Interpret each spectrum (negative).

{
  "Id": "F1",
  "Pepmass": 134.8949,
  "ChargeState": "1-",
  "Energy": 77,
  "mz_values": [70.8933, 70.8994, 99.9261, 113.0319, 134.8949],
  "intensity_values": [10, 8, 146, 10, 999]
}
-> Likely inorganic or metal-containing ion. (p = 0.65). tR 7.5 min.

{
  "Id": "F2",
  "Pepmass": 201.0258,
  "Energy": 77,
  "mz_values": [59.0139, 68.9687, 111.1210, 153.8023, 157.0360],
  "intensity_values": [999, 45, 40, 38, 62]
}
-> Tentative formulas, best first: C5H13O4S2- (54% of fragment height). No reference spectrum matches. tR 7.5 min.

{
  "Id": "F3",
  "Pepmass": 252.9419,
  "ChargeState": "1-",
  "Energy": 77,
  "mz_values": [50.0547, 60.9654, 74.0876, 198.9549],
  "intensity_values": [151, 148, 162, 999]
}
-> Likely inorganic or metal-containing ion. (p = 0.65). tR 7.5 min.

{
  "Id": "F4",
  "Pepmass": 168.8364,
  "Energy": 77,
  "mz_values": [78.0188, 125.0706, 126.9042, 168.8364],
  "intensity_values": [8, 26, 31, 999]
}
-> Likely inorganic or metal-containing ion. This scan alone may not settle the call. (p = 0.78). tR 7.5 min.

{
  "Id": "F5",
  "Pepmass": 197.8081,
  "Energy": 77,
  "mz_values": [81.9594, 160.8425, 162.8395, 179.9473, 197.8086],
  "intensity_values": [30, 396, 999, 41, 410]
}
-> Likely inorganic or metal-containing ion. (p = 0.65). tR 7.5 min.

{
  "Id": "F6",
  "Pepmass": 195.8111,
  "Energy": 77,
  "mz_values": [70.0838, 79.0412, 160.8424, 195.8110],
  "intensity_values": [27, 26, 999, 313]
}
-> Likely inorganic or metal-containing ion. This scan alone may not settle the call. (p = 0.77). tR 7.5 min.

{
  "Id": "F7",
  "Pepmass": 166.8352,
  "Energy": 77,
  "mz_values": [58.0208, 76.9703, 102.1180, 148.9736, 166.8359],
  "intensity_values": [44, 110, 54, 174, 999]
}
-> Likely inorganic or metal-containing ion. (p = 0.65). tR 7.5 min.

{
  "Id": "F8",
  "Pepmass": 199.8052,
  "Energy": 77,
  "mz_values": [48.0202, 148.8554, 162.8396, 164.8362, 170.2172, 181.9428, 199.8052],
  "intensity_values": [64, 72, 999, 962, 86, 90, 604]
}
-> Likely inorganic or metal-containing ion. (p = 0.65). tR 7.5 min.

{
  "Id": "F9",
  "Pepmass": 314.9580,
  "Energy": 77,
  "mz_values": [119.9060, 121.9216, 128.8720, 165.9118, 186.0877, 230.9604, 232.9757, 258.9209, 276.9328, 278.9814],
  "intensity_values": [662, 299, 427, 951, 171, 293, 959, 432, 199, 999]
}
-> Likely inorganic or metal-containing ion. (p = 0.80). tR 7.5 min.

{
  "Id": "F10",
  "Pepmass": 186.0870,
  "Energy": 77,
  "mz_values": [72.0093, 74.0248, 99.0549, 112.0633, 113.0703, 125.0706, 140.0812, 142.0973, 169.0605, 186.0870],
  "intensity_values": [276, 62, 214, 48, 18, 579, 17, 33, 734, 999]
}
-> Neutral losses: NH3 to 169.0605. Formula: undetermined. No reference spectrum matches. tR 7.5 min.

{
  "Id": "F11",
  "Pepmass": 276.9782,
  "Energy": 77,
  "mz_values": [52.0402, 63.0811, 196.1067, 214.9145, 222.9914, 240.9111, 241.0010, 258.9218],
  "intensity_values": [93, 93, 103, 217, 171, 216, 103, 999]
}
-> Likely inorganic or metal-containing ion. (p = 0.80). tR 7.5 min.

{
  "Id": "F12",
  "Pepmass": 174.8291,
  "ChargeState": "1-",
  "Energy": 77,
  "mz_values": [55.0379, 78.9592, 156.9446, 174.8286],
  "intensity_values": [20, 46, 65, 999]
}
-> Likely inorganic or metal-containing ion. (p = 0.80). tR 7.5 min.

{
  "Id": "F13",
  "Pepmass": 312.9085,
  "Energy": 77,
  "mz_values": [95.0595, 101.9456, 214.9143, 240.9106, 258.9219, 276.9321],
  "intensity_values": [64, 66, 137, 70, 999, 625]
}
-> Reads as silver adduct ion (AgC8H4N3O2S-). (p = 0.55). tR 7.5 min.

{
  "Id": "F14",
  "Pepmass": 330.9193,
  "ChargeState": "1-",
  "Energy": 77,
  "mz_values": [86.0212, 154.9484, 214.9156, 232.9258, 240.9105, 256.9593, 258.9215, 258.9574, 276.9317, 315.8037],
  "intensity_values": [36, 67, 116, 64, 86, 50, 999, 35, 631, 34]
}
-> Likely inorganic or metal-containing ion. (p = 0.80). tR 7.5 min.

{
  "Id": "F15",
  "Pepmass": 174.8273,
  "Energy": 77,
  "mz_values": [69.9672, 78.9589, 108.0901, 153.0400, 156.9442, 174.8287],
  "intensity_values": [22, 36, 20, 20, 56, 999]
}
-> Likely inorganic or metal-containing ion. (p = 0.65). tR 7.5 min.

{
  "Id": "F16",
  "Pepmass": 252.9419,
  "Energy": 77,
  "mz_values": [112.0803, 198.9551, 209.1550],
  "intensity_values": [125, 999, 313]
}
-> Likely inorganic or metal-containing ion. This scan alone may not settle the call. (p = 0.78) The spectrum may be mixed. tR 7.5 min.

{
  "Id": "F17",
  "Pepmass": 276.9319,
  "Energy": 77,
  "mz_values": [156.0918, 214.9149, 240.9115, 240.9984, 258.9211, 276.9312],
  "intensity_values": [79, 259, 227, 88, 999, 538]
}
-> Neutral losses: H2O to 258.9211. Formula: undetermined. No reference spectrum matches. The spectrum may be mixed. tR 7.5 min.

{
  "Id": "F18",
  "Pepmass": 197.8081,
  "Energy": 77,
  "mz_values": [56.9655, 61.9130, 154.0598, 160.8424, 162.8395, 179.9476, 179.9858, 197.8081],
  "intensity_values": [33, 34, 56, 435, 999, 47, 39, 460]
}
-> Likely inorganic or metal-containing ion. (p = 0.65). tR 7.5 min.

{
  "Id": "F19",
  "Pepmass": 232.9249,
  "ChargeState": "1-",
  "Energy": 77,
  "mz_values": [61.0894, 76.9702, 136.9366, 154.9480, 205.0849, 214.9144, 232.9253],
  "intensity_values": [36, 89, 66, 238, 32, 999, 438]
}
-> Likely inorganic or metal-containing ion. (p = 0.80). tR 7.5 min.

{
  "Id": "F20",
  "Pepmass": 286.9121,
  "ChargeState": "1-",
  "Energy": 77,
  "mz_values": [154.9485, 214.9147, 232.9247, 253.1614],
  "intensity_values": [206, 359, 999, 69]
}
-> Likely inorganic or metal-containing ion. This scan alone may not settle the call. (p = 0.78). tR 7.5 min.

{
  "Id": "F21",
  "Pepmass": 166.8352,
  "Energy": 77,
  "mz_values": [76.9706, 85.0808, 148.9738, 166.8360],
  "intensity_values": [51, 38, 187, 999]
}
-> Likely inorganic or metal-containing ion. This scan alone may not settle the call. (p = 0.78). tR 7.6 min.

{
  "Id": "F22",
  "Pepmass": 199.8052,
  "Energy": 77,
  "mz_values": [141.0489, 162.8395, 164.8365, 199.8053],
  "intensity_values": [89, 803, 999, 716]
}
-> Likely inorganic or metal-containing ion. This scan alone may not settle the call. (p = 0.77). tR 7.6 min.

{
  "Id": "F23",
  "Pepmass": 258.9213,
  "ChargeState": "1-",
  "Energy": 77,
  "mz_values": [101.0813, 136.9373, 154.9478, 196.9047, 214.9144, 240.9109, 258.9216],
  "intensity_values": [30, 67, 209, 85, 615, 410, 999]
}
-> Likely inorganic or metal-containing ion. (p = 0.80). tR 7.6 min.

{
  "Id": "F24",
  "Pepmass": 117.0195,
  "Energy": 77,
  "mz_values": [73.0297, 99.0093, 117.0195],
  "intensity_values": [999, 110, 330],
  "label": ["C3H5O2- loss of CO2", "C4H3O3- loss of H2O", "C4H5O4- (precursor)"]
}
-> [M-H]- of C4H6O4; best candidate, uncertain: Succinic acid, O=C(O)CCC(=O)O. (p = 0.50). tR 7.6 min.
Ranked candidates for C4H6O4 [M-H]-: Succinic acid, O=C(O)CCC(=O)O, p=50%; none of these, p=50%

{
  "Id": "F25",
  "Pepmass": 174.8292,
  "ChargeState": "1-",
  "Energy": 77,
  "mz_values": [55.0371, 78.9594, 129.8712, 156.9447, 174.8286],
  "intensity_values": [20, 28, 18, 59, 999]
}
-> Likely inorganic or metal-containing ion. (p = 0.80). tR 7.6 min.

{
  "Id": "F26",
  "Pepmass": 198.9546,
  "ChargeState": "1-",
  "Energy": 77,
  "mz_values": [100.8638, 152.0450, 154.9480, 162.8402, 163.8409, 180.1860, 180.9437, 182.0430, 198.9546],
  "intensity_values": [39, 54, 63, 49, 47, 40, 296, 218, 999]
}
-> Likely inorganic or metal-containing ion. (p = 0.80). tR 7.6 min.

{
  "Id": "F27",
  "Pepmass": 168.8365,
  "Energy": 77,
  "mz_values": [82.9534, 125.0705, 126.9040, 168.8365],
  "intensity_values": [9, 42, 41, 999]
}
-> Likely inorganic or metal-containing ion. This scan alone may not settle the call. (p = 0.78). tR 7.6 min.

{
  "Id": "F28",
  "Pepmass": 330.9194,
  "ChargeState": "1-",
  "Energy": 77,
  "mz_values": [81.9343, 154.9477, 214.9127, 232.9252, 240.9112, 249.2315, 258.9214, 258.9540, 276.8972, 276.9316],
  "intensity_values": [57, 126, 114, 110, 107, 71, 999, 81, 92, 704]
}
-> Likely inorganic or metal-containing ion. (p = 0.80). tR 7.6 min.

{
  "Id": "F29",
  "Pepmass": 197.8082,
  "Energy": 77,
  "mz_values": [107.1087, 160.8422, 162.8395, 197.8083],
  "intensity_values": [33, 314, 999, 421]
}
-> Likely inorganic or metal-containing ion. This scan alone may not settle the call. (p = 0.78). tR 7.6 min.

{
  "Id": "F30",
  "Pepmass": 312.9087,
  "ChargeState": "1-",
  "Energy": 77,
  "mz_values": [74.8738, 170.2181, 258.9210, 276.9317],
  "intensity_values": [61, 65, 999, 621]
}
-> Likely inorganic or metal-containing ion. (p = 0.65). tR 7.6 min.

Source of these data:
Sample origin: Escherichia coli
MS platform: Thermo Orbitrap Exploris 240
Preparation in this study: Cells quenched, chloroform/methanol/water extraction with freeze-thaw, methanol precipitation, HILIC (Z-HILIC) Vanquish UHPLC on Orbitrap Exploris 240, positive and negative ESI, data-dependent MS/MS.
Treatment: untreated growth control
Material: bacterial cell pellet
Time: 4 h
Strain: clinical isolate
Title: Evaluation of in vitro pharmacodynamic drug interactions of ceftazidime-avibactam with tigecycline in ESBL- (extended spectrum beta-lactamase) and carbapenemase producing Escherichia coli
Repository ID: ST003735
